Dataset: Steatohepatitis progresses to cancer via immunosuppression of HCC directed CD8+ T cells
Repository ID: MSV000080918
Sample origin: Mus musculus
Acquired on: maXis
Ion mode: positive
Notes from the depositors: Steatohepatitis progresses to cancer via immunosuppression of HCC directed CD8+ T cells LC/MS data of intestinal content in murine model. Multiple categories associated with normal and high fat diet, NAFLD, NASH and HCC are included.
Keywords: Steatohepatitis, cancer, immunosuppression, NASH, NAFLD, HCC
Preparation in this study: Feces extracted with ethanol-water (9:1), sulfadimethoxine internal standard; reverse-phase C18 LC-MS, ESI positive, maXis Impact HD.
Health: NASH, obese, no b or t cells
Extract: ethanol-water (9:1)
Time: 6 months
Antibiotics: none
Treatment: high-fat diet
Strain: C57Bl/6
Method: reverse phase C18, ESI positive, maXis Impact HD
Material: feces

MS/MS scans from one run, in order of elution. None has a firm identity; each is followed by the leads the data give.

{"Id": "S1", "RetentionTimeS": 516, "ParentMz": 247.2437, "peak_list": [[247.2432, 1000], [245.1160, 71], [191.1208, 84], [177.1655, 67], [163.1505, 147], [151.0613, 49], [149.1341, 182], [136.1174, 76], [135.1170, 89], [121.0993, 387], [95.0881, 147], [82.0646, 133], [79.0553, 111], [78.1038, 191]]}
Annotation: Composition C18H31+; not identified further. A better scan would help confirm this.

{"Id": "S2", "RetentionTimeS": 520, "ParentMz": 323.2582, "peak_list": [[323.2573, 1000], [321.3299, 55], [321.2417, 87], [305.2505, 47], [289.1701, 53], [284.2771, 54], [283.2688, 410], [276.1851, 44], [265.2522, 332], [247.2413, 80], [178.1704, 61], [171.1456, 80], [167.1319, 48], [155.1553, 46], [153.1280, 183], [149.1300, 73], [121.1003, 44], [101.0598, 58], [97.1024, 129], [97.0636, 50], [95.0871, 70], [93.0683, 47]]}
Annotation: Ion formula probably C20H35O3+. Estimated probability 0.84.
Candidates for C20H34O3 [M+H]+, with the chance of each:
0.09 oxiren-2-yl (Z)-octadec-9-enoate, CCCCCCCCC=CCCCCCCCC(=O)OC1=CO1
0.05 3-hexadec-12-enyloxolane-2,5-dione, CCCC=CCCCCCCCCCCCC1CC(=O)OC1=O
0.05 3-[(E)-hexadec-1-enyl]oxolane-2,5-dione, CCCCCCCCCCCCCCC=CC1CC(=O)OC1=O
0.05 3-hexadec-13-enyloxolane-2,5-dione, CCC=CCCCCCCCCCCCCC1CC(=O)OC1=O
0.04 3-hexadec-14-enyloxolane-2,5-dione, CC=CCCCCCCCCCCCCCC1CC(=O)OC1=O
0.72 none of these
Peaks:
93.0683: C7H9+
95.0871: C7H11+
97.0636: C6H9O+
97.1024: C7H13+
101.0598: C5H9O2+
121.1003: C9H13+
153.1280: C10H17O+ (C10H18O2 lost)
247.2413: C18H31+ (C2H4O3 lost)
265.2522: C18H33O+ (C2H2O2 lost)
305.2505: C20H33O2+ (H2O lost)
323.2573: precursor

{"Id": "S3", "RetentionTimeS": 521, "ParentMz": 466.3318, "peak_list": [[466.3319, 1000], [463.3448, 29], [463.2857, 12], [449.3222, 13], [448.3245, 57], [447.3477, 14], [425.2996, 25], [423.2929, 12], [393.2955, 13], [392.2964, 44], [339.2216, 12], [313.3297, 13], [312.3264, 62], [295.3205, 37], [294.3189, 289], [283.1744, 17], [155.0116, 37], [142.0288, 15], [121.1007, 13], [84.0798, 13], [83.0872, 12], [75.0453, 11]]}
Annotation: Likely formula C23H48NO6P ([M+H]+, ion C23H49NO6P+).
